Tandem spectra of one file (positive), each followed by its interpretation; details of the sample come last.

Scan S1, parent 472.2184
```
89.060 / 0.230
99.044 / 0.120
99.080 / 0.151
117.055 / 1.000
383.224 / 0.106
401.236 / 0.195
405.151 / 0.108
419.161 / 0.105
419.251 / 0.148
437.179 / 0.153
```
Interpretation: Likely formula C22H30O10 ([M+NH4]+, ion C22H34NO10+). Estimated probability 0.85. Elutes at 6.7 min.
Peak assignments: 117.055 C5H9O3+ | 99.080 C6H11O+ | 99.044 C5H7O2+ | 89.060 C4H9O2+

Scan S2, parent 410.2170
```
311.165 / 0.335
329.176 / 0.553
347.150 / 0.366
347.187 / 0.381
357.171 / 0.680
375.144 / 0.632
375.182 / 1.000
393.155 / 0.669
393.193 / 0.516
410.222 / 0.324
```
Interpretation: Likely formula C21H28O7 ([M+NH4]+, ion C21H32NO7+). Elutes at 6.8 min.

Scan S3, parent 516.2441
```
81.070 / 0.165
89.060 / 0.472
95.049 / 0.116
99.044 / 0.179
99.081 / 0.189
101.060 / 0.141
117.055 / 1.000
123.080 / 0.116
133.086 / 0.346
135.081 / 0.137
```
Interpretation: Likely formula C24H34O11 ([M+NH4]+, ion C24H38NO11+). Estimated probability 0.84. Elutes at 6.9 min.
Peak assignments: 135.081 C9H11O+ | 133.086 C6H13O3+ | 123.080 C8H11O+ | 117.055 C5H9O3+ | 101.060 C5H9O2+ | 99.081 C6H11O+ | 99.044 C5H7O2+ | 95.049 C6H7O+ | 89.060 C4H9O2+ | 81.070 C6H9+

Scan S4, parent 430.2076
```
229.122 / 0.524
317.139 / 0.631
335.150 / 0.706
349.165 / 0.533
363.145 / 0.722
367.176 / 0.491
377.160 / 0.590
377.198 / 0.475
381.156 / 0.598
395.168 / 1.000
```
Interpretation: Likely formula C20H28O9 ([M+NH4]+, ion C20H32NO9+). A better scan would help confirm this. Estimated probability 0.92. Elutes at 7.0 min.
Peak assignments: 377.160 C20H25O7+ (loss of 2 H2O + NH3) | 367.176 C19H27O7+ (loss of CH5NO2) | 363.145 C19H23O7+ (loss of CH9NO2) | 349.165 C19H25O6+ (loss of CH7NO3) | 317.139 C18H21O5+ | 229.122 C15H17O2+

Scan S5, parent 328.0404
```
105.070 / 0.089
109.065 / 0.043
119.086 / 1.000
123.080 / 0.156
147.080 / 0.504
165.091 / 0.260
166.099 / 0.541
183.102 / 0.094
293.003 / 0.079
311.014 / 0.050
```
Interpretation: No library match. Formula candidates: C14H15ClNO4S+ 0.41. Fragments with one fitting formula: 123.080 C8H11O+, 119.086 C9H11+, 105.070 C8H9+. Elutes at 7.0 min.

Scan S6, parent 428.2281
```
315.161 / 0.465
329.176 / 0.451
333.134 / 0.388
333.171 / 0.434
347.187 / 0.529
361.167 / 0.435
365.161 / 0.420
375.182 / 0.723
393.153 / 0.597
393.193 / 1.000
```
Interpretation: Likely formula C21H30O8 ([M+NH4]+, ion C21H34NO8+). Elutes at 7.0 min.

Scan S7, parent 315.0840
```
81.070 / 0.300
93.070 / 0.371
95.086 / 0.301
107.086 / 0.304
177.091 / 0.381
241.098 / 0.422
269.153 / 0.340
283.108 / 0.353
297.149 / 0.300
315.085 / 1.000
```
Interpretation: Ion formula probably C12H20KO7+. This ion alone may not settle the call. Estimated probability 0.65. Elutes at 7.0 min.
Peak assignments: 315.085 precursor | 177.091 C11H13O2+ | 107.086 C8H11+ | 95.086 C7H11+ | 93.070 C7H9+ | 81.070 C6H9+

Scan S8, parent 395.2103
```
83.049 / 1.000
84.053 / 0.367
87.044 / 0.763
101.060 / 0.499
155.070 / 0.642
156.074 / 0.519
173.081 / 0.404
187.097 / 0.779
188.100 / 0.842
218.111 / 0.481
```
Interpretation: Likely formula C17H28O9 ([M+NH4]+, ion C17H32NO9+). Class: Carboxylic acids and derivatives. What was isolated is the M+1 isotope of that ion. Estimated probability 0.88. Elutes at 7.0 min.

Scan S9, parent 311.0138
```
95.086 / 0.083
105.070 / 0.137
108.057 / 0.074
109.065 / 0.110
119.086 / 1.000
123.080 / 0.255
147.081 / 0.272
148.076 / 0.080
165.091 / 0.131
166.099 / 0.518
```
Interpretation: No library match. No formula scored well. Fragments with one fitting formula: 109.065 C7H9O+, 105.070 C8H9+, 95.086 C7H11+. Elutes at 7.0 min.

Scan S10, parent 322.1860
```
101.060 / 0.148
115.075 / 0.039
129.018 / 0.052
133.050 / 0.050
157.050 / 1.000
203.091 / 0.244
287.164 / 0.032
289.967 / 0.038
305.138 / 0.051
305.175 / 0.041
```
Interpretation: Likely formula C14H24O7 ([M+NH4]+, ion C14H28NO7+). Estimated probability 0.90. Elutes at 7.0 min.
Peak assignments: 203.091 C9H15O5+ | 157.050 C7H9O4+ | 133.050 C5H9O4+ | 129.018 C5H5O4+ | 101.060 C5H9O2+

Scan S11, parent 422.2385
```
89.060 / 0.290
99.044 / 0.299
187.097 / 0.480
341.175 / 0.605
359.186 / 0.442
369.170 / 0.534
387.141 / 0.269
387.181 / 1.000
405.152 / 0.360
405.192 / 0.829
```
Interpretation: Composition C19H36NO9+; not identified further. A better scan would help confirm this. Some main peaks are unassigned, so the spectrum may be mixed. Elutes at 7.1 min.

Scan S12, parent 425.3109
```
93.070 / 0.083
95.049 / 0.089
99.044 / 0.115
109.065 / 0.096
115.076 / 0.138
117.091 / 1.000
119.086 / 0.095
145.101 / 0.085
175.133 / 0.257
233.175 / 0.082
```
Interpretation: Likely PPG (7), CC(O)COC(C)COC(C)COC(C)COC(C)COC(C)COC(C)CO or a close isomer (C21H44O8, [M+H]+). Class: Organooxygen compounds. Estimated probability 0.79. Elutes at 7.2 min.
Peak assignments: 233.175 C12H25O4+ | 175.133 C9H19O3+ | 145.101 C11H13+ | 119.086 C9H11+ | 117.091 C6H13O2+ | 115.076 C6H11O2+ | 109.065 C7H9O+ | 99.044 C5H7O2+ | 95.049 C6H7O+ | 93.070 C7H9+
Ranked candidates for C21H44O8 [M+H]+: PPG (7), CC(O)COC(C)COC(C)COC(C)COC(C)COC(C)COC(C)CO 29% | CC(O)COCC(C)OCC(C)OCC(C)OCC(C)OCC(C)OCC(C)O 5% | OCCCOCCCOCCCOCCCOCCCOCCCOCCCO 4% | other 62%

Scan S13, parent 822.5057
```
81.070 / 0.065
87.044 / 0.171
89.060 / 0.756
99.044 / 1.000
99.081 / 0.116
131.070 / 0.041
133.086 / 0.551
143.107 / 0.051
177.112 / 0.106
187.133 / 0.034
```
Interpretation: Likely formula C37H72O18 ([M+NH4]+, ion C37H76NO18+). Estimated probability 0.90. Elutes at 7.2 min.
Peak assignments: 177.112 C8H17O4+ | 143.107 C8H15O2+ | 133.086 C6H13O3+ | 131.070 C6H11O3+ | 99.081 C6H11O+ | 99.044 C5H7O2+ | 89.060 C4H9O2+ | 87.044 C4H7O2+ | 81.070 C6H9+

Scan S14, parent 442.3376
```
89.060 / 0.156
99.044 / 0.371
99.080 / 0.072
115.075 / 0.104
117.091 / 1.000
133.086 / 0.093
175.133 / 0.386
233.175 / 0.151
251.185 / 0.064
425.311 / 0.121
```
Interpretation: Likely PPG (7), CC(O)COC(C)COC(C)COC(C)COC(C)COC(C)COC(C)CO (C21H44O8, [M+NH4]+). Class: Organooxygen compounds. Estimated probability 0.73. Elutes at 7.2 min.
Peak assignments: 425.311 C21H45O8+ (loss of NH3) | 251.185 C12H27O5+ | 233.175 C12H25O4+ | 175.133 C9H19O3+ | 133.086 C6H13O3+ | 117.091 C6H13O2+ | 115.075 C6H11O2+ | 99.080 C6H11O+ | 99.044 C5H7O2+ | 89.060 C4H9O2+ from *COC(C)CO
Ranked candidates for C21H44O8 [M+NH4]+: PPG (7), CC(O)COC(C)COC(C)COC(C)COC(C)COC(C)COC(C)CO 73% | CC(O)COCC(C)OCC(C)OCC(C)OCC(C)OCC(C)OCC(C)O 4% | other 23%

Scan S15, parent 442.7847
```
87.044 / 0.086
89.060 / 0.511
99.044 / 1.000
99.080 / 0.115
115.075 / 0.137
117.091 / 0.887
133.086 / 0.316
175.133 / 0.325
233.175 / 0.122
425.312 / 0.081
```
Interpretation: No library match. No formula scored well. Fragments with one fitting formula: 133.086 C6H13O3+, 117.091 C6H13O2+, 115.075 C6H11O2+, 99.080 C6H11O+, 99.044 C5H7O2+, 89.060 C4H9O2+, 87.044 C4H7O2+. Elutes at 7.3 min.

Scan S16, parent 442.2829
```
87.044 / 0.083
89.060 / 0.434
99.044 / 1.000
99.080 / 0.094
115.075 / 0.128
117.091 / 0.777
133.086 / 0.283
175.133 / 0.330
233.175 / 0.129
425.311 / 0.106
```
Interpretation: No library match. Formula candidates: C20H44NO7S+ 0.08. Fragments with one fitting formula: 133.086 C6H13O3+, 117.091 C6H13O2+, 115.075 C6H11O2+, 99.080 C6H11O+, 99.044 C5H7O2+, 89.060 C4H9O2+, 87.044 C4H7O2+. Elutes at 7.3 min.

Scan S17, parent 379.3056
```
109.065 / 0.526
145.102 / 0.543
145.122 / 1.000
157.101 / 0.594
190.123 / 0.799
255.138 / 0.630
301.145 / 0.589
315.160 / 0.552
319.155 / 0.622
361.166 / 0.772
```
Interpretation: Ion formula probably C20H43O6+. The call may need more than this one scan. Elutes at 7.3 min.

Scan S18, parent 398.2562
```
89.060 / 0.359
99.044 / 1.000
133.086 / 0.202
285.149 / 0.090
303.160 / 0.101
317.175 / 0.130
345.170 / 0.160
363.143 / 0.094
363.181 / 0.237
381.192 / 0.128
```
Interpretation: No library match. No formula scored well. Fragments with one fitting formula: 133.086 C6H13O3+, 99.044 C5H7O2+, 89.060 C4H9O2+. Elutes at 7.3 min.

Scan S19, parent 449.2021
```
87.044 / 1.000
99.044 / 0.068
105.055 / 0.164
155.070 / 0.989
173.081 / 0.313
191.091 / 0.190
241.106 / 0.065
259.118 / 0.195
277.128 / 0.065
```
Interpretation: Tentatively CC(O)CC(=O)OC(C)CC(=O)OC(C)CC(=O)OC(C)CC(=O)OC(C)CC(=O)O (C20H32O11, [M+H]+). Class: Carboxylic acids and derivatives. Estimated probability 0.51. Elutes at 7.3 min.
Peak assignments: 277.128 C12H21O7+ | 259.118 C12H19O6+ | 191.091 C8H15O5+ | 173.081 C8H13O4+ | 155.070 C8H11O3+ | 105.055 C4H9O3+ | 99.044 C5H7O2+ | 87.044 C4H7O2+
Ranked candidates: CC(O)CC(=O)OC(C)CC(=O)OC(C)CC(=O)OC(C)CC(=O)OC(C)CC(=O)O as [M+H]+ 51% | CC(O)CC(=O)OC(C)CC(=O)OCC(OC(=O)CC(C)OC(=O)CC(C)O)C(O)CO as [M+H-H2O]+ 6% | CC(O)CC(=O)OC(C)CC(=O)OCC(O)C(O)COC(=O)CC(C)OC(=O)CC(C)O as [M+H-H2O]+ 5% | CC(O)CC(=O)OC(C)CC(=O)OC(CO)C(CO)OC(=O)CC(C)OC(=O)CC(C)O as [M+H-H2O]+ 5% | CC(O)CC(=O)OCC(OC(=O)CC(C)O)C(COC(=O)CC(C)O)OC(=O)CC(C)O as [M+H-H2O]+ 4% | other 29%

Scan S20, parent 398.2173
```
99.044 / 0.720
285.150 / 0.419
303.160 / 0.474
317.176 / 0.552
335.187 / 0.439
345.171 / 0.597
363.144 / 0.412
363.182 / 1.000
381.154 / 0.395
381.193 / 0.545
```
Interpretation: Likely formula C20H28O7 ([M+NH4]+, ion C20H32NO7+). Estimated probability 0.96. Elutes at 7.4 min.
Peak assignments: 345.171 C20H25O5+ (loss of 2 H2O + NH3) | 303.160 C18H23O4+ (loss of C2H9NO3) | 285.150 C18H21O3+ | 99.044 C5H7O2+

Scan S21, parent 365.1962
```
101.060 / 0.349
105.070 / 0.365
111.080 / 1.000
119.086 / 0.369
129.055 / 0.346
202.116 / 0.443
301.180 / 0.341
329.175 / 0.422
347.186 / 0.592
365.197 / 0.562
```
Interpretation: Likely formula C20H28O6 ([M+H]+, ion C20H29O6+). Estimated probability 0.83. Elutes at 7.4 min.
Peak assignments: 365.197 precursor | 347.186 C20H27O5+ (loss of H2O) | 329.175 C20H25O4+ (loss of 2 H2O) | 301.180 C19H25O3+ (loss of CH2O2 + H2O) | 129.055 C6H9O3+ | 119.086 C9H11+ | 111.080 C7H11O+ | 105.070 C8H9+ | 101.060 C5H9O2+

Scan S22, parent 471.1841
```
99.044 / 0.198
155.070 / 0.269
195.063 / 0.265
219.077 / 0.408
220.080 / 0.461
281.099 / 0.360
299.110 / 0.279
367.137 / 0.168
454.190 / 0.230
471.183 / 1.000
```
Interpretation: Likely formula C20H32O11 ([M+Na]+, ion C20H32NaO11+). A better scan would help confirm this. Estimated probability 0.92. Elutes at 7.4 min.
Peak assignments: 471.183 precursor | 367.137 C16H24NaO8+ | 299.110 C12H20NaO7+ | 195.063 C8H12NaO4+ | 155.070 C8H11O3+ | 99.044 C5H7O2+
Ranked candidates for C20H32O11 [M+Na]+: CC(O)CC(=O)OC(C)CC(=O)OC(C)CC(=O)OC(C)CC(=O)OC(C)CC(=O)O 34% | COCOC(C=CC(=O)O)C(C)OC(=O)C=CC(OCOC)C(C)OC(=O)CC(C)O 3% | other 63%

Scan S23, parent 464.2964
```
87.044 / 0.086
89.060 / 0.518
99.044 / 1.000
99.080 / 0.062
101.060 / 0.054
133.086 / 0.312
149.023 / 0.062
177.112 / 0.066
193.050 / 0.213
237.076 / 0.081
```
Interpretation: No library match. Formula candidates: C21H42N3O8+ 0.19. Fragments with one fitting formula: 133.086 C6H13O3+, 101.060 C5H9O2+, 99.080 C6H11O+, 99.044 C5H7O2+, 89.060 C4H9O2+, 87.044 C4H7O2+. Elutes at 7.4 min.

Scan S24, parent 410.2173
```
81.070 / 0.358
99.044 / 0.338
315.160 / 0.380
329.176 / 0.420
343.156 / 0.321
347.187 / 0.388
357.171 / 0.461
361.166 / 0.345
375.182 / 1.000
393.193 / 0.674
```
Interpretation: Likely formula C21H28O7 ([M+NH4]+, ion C21H32NO7+). Estimated probability 0.94. Elutes at 7.4 min.
Peak assignments: 357.171 C21H25O5+ (loss of 2 H2O + NH3) | 329.176 C20H25O4+ (loss of CH7NO3) | 99.044 C5H7O2+ | 81.070 C6H9+

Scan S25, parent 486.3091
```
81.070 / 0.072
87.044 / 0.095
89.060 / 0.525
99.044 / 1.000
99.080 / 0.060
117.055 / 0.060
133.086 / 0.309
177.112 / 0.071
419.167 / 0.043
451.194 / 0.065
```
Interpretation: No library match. No formula scored well. Fragments with one fitting formula: 133.086 C6H13O3+, 117.055 C5H9O3+, 99.080 C6H11O+, 99.044 C5H7O2+, 89.060 C4H9O2+, 87.044 C4H7O2+, 81.070 C6H9+. Elutes at 7.4 min.

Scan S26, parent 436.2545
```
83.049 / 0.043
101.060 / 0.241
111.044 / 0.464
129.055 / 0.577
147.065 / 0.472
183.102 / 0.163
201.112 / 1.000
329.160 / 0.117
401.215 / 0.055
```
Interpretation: Tentatively (AA-BD)2 linear, O=C(O)CCCCC(=O)OCCCCOC(=O)CCCCC(=O)OCCCCO (C20H34O9, [M+NH4]+). Class: Hydroxy acids and derivatives. Estimated probability 0.63. Elutes at 7.5 min.
Peak assignments: 201.112 C10H17O4+ | 183.102 C10H15O3+ | 147.065 C6H11O4+ | 129.055 C6H9O3+ | 111.044 C6H7O2+ | 101.060 C5H9O2+ | 83.049 C5H7O+
Ranked candidates for C20H34O9 [M+NH4]+: (AA-BD)2 linear, O=C(O)CCCCC(=O)OCCCCOC(=O)CCCCC(=O)OCCCCO 63% | other 37%

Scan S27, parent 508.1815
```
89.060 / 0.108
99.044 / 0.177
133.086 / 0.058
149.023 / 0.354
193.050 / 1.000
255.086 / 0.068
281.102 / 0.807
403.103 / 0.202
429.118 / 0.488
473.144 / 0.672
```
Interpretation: [M+NH4]+ of C24H26O11; a weak lead is O=C(OCCO)c1ccc(C(=O)OCCOC(=O)c2ccc(C(=O)OCCOCCO)cc2)cc1 or something close to it. Estimated probability 0.51. Elutes at 7.6 min.
Peak assignments: 473.144 C24H25O10+ (loss of H2O + NH3) | 429.118 C22H21O9+ (loss of C2H9NO2) | 403.103 C20H19O9+ | 281.102 C14H17O6+ | 255.086 C12H15O6+ | 193.050 C10H9O4+ | 149.023 C8H5O3+ | 133.086 C6H13O3+ | 99.044 C5H7O2+ | 89.060 C4H9O2+
Ranked candidates for C24H26O11 [M+NH4]+: O=C(OCCO)c1ccc(C(=O)OCCOC(=O)c2ccc(C(=O)OCCOCCO)cc2)cc1 14% | other 86%

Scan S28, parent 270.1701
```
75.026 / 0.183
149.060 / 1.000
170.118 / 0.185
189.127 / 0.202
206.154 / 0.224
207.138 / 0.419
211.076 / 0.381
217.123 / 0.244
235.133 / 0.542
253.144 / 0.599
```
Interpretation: Composition C14H24NO4+; not identified further. Estimated probability 1.00. Elutes at 7.6 min.
Peak assignments: 253.144 C14H21O4+ (loss of NH3) | 235.133 C14H19O3+ (loss of H2O + NH3) | 217.123 C14H17O2+ (loss of 2 H2O + NH3) | 207.138 C13H19O2+ (loss of CH5NO2) | 206.154 C13H20NO+ (loss of CH2O2 + H2O) | 189.127 C13H17O+ (loss of CH7NO3) | 170.118 C9H16NO2+

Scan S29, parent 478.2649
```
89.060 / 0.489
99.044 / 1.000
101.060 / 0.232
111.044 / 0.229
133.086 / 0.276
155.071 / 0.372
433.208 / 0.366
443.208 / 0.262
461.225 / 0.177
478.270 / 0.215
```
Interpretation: Likely formula C22H36O10 ([M+NH4]+, ion C22H40NO10+). A better scan would help confirm this. Estimated probability 0.77. Elutes at 7.6 min.
Peak assignments: 478.270 precursor | 433.208 C20H33O10+ (loss of C2H7N) | 155.071 C8H11O3+ | 133.086 C6H13O3+ | 111.044 C6H7O2+ | 101.060 C5H9O2+ | 99.044 C5H7O2+ | 89.060 C4H9O2+

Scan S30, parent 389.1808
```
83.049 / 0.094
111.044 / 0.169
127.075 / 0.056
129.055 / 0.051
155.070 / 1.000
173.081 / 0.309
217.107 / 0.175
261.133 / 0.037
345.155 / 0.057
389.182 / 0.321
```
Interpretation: Ion formula probably C18H29O9+. Estimated probability 0.85. Elutes at 7.6 min.
Peak assignments: 389.182 precursor | 345.155 C16H25O8+ (loss of C2H4O) | 217.107 C10H17O5+ | 173.081 C8H13O4+ | 155.070 C8H11O3+ | 129.055 C6H9O3+ | 127.075 C7H11O2+ | 111.044 C6H7O2+ | 83.049 C5H7O+

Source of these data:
Source given for the study: environmental samples
MS platform: Q Exactive
Study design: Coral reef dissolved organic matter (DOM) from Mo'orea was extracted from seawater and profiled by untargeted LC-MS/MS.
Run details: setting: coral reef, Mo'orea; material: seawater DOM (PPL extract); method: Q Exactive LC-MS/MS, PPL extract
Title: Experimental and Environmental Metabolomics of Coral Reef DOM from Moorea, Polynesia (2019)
